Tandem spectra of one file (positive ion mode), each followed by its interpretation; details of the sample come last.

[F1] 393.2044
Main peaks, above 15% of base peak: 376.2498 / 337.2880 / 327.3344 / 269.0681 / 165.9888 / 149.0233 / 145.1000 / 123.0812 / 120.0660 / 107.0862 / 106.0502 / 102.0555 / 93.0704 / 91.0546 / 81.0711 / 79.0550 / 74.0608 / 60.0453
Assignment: Low-mass fragments fit 123.0812 C8H11O+, 120.0660 C4H10NO3+, 107.0862 C8H11+, 106.0502 C3H8NO3+, 102.0555 C4H8NO2+, 93.0704 C7H9+, 91.0546 C7H7+, 79.0550 C6H7+, 74.0608 C3H8NO+. Commonly read as 91.0546 (benzyl or tropylium), though other structures fit. No confident formula. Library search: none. tR 904 s.

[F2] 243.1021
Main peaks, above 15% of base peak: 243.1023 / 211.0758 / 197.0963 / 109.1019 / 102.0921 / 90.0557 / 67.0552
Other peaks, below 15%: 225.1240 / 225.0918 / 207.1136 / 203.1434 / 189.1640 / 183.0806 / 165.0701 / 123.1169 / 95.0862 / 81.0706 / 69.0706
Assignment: The ion is C15H15O3+. tR 904 s.

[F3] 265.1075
Main peaks, above 15% of base peak: 265.1071 [C14H17O5+ (precursor)] / 247.0964 / 219.1013 / 218.0936 / 217.0863 [C13H13O3+ loss of CH4O2] / 205.0860 / 190.0624 / 187.0757 [C12H11O2+ loss of C2H6O3] / 173.0604 [C11H9O2+ loss of C3H8O3] / 167.0708 [C9H11O3+ loss of C5H6O2] / 159.0807 [C11H11O+] / 145.0654 [C10H9O+] / 117.0707 [C9H9+] / 107.0499 [C7H7O+] / 95.0862 [C7H11+] / 81.0706 [C6H9+] / 81.0344 [C5H5O+] / 67.0552 [C5H7+]
Assignment: The ion is C14H17O5+. Confidence 0.99. tR 905 s.
Chance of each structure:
0.37 COc1cc(C2OCC3C(O)OCC23)cc(OC)c1O as [M+H-H2O]+
0.03 COC(=O)C=CC=Cc1cc(OC)c(O)c(OC)c1 as [M+H]+
0.60 not listed

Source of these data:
Source: Cyrtopodium glutiniferum
Acquired on: Q Exactive Plus
Study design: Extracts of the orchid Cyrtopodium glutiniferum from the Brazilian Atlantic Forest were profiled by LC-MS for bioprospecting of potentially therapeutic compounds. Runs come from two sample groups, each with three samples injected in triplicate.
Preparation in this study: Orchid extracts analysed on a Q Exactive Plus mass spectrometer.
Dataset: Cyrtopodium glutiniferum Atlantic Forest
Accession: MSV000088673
